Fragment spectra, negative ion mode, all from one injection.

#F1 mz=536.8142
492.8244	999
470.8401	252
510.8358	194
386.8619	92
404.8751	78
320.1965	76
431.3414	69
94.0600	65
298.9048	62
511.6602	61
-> Reads as inorganic or metal-containing ion. Elutes at 968 s. Energy setting: 40.

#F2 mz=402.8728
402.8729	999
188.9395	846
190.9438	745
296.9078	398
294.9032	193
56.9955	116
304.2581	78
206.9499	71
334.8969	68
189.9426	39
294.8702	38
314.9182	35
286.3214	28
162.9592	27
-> Reads as inorganic or metal-containing ion. Elutes at 970 s. Energy setting: 40.

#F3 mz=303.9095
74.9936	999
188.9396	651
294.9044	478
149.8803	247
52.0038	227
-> Reads as inorganic or metal-containing ion. A better scan would help confirm this. Elutes at 970 s. Energy setting: 40.

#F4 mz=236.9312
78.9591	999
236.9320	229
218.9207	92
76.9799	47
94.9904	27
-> Reads as inorganic or metal-containing ion. Elutes at 971 s. Energy setting: 40.

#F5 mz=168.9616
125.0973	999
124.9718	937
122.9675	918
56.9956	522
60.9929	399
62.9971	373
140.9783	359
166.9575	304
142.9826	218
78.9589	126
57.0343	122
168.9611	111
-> Neutral losses: CO2 to 124.9718. Elutes at 971 s. Energy setting: 40.

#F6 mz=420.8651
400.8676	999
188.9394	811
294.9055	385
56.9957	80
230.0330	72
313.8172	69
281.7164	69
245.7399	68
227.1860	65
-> Reads as inorganic or metal-containing ion. Elutes at 972 s. Energy setting: 40.

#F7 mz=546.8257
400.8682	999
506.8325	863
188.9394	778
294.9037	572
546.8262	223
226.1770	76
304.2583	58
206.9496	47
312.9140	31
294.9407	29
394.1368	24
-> Reads as inorganic or metal-containing ion. Elutes at 972 s. Energy setting: 40.

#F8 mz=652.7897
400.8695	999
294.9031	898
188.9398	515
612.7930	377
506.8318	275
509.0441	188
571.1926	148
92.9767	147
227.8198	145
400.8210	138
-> Reads as inorganic or metal-containing ion. Elutes at 973 s. Energy setting: 40.

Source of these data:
Instrument: Thermo Q Exactive HF-X Orbitrap
Study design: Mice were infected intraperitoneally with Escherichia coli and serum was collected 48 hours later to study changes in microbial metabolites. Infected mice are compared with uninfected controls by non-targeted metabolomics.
Run type: pooled QC
Method: negative ion data-dependent MS/MS
This injection: chromatography: HILIC; SeQuant ZIC- pHILIC (150 x 2.1mm,5um); material: Blood (serum)
Project: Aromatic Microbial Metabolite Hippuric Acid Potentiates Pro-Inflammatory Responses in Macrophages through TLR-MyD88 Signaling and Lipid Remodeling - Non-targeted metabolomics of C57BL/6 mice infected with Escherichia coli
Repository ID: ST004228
